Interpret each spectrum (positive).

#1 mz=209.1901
(107.0856 274)[C8H11+] (109.1012 306)[C8H13+] (121.1012 277)[C9H13+] (133.1012 354) (135.1168 319)[C10H15+]
(149.0962 240) (149.1326 346)[C11H17+] (173.1326 282) (191.1430 289) (209.1900 999)[C14H25O+ precursor]
Ion C14H25O+, likely [M+H]+ of C14H24O; structure open. (p = 0.87). Eluted at 18.6 min.

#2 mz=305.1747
(191.1433 337)[C13H19O+] (219.1380 547)[C14H19O2+] (242.1470 559) (245.1175 235)[C15H17O3+] (245.1539 288)[C16H21O2+]
(256.1628 328) (273.1122 231) (273.1852 785) (287.1644 223)[C18H23O3+] (305.1746 999)[C18H25O4+ precursor]
Ion formula C18H25O4+; adduct and structure open. (p = 0.99). Eluted at 18.7 min.

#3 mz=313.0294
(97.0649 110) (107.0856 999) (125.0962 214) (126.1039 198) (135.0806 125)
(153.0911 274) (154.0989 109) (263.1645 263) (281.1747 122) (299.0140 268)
By mass alone: 107.0856 C8H11+, 97.0649 C6H9O+. Tentative formulas, best first: C11H14BrN4O2+ 0.36. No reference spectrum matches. Eluted at 18.6 min.

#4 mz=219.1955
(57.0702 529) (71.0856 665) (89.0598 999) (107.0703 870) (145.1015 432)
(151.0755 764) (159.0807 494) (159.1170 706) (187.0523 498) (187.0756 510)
Ion C12H27O3+, likely [M+H]+ of C12H26O3; structure open. Much of the strong signal is not assigned to this ion. Eluted at 18.7 min.

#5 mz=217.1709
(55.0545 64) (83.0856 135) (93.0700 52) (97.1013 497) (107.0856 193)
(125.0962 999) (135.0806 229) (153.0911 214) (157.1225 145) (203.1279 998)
By mass alone: 107.0856 C8H11+, 97.1013 C7H13+, 93.0700 C7H9+, 83.0856 C6H11+, 55.0545 C4H7+. Formula: undetermined. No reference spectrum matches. Eluted at 18.5 min.

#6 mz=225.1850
(109.1012 356)[C8H13+] (133.1012 344) (135.0804 399) (147.1169 863)[C11H15+] (149.1326 999)[C11H17+]
(165.0909 343) (165.1275 363)[C11H17O+] (175.1118 480) (193.1224 950) (207.1381 605)
Ion C14H25O2+, likely [M+H]+ of C14H24O2; structure open. (p = 0.78). Eluted at 18.6 min.

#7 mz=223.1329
(97.0649 254)[C6H9O+] (125.0599 292)[C7H9O2+] (149.0235 999) (153.1275 587)[C10H17O+] (163.1119 346)[C11H15O+]
(177.0548 329) (177.1276 341)[C12H17O+] (187.1119 226)[C13H15O+] (205.1226 603)[C13H17O2+] (223.1330 877)[C13H19O3+ precursor]
Ion formula C13H19O3+; adduct and structure open. (p = 1.00). Eluted at 18.6 min.

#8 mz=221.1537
(119.0856 303)[C9H11+] (123.0805 278)[C8H11O+] (133.1013 400)[C10H13+] (147.1170 344)[C11H15+] (161.0963 646)[C11H13O+]
(161.1326 359)[C12H17+] (175.1483 284)[C13H19+] (189.0912 856) (193.1590 310)[C13H21O+] (221.1539 999)[C14H21O2+ precursor]
Ion formula C14H21O2+; adduct and structure open. Possibly formed in the source. (p = 1.00). Eluted at 18.7 min.

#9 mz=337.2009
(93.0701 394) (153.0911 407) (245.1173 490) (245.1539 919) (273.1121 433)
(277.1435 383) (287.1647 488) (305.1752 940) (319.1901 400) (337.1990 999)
Reads as calcium adduct ion (CaC13H33N2O5+). (p = 0.53). Eluted at 18.7 min.

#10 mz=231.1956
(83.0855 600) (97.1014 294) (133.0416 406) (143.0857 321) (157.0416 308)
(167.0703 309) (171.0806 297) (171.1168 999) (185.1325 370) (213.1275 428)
Ion C13H27O3+, likely [M+H]+ of C13H26O3; structure open. Eluted at 18.6 min.

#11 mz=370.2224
(124.0394 106)[C6H6NO2+] (161.0962 147)[C11H13O+] (168.1021 611)[C9H14NO2+] (194.1180 125)[C11H16NO2+] (204.1024 113)
(222.1126 999)[C12H16NO3+] (288.2900 93) (303.1963 111) (320.1859 355)[C18H26NO4+] (321.1699 116)[C18H25O5+]
Best ion formula, uncertain: C19H32NO6+. (p = 0.82). Eluted at 18.7 min.

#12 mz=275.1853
(81.0699 257)[C6H9+] (95.0857 264)[C7H11+] (147.1168 459)[C11H15+] (165.1275 369)[C11H17O+] (183.1381 353)[C11H19O2+]
(187.1120 249)[C13H15O+] (201.1487 999)[C11H21O3+] (215.1070 500) (215.1434 316) (243.1019 376)
Ion C14H27O5+, likely [M+H]+ of C14H26O5; structure open. (p = 0.80). Eluted at 18.5 min.

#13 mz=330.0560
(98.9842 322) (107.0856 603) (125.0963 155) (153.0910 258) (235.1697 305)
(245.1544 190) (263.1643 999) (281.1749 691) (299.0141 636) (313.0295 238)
Losses from the precursor: NH3 to 313.0295, CH5N to 299.0141. By mass alone: 125.0963 C8H13O+, 107.0856 C8H11+. Formula: undetermined. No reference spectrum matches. Eluted at 18.6 min.

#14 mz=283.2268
(95.0856 515)[C7H11+] (99.0805 563)[C6H11O+] (109.1012 536)[C8H13+] (121.1012 582)[C9H13+] (135.1169 579)[C10H15+]
(149.0961 363)[C10H13O+] (205.1953 569)[C15H25+] (223.1122 490) (233.1902 553)[C16H25O+] (251.2007 999)[C16H27O2+]
Ion C17H31O3+, likely [M+H]+ of C17H30O3; structure open. (p = 0.86). Eluted at 18.6 min.

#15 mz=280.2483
(57.0702 123)[C4H9+] (71.0856 158)[C5H11+] (89.0598 519) (133.0860 181) (149.0235 203)
(150.0266 190) (151.0966 999)[C6H15O4+] (218.1250 85) (248.1651 69) (263.2218 247)[C14H31O4+]
Tentatively 2-[2-(2-octoxyethoxy)ethoxy]ethanol, CCCCCCCCOCCOCCOCCO (C14H30O4, [M+NH4]+). Likely class: Organooxygen compounds. (p = 0.56). Eluted at 18.8 min.
Ranked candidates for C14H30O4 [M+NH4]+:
- 2-[2-(2-octoxyethoxy)ethoxy]ethanol, CCCCCCCCOCCOCCOCCO, p=56%
- 2-[2-[2-(2-ethylhexoxy)ethoxy]ethoxy]ethanol, CCCCC(CC)COCCOCCOCCO, p=3%
- something else, p=41%

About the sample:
Source given for the study: environmental samples
Preparation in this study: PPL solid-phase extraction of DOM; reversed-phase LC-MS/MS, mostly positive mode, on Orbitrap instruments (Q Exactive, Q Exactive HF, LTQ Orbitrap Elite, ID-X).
Sample metadata: extract: PPL solid-phase extraction; material: algae extract 45% in marine DOM; method: laboratory 24
Dataset: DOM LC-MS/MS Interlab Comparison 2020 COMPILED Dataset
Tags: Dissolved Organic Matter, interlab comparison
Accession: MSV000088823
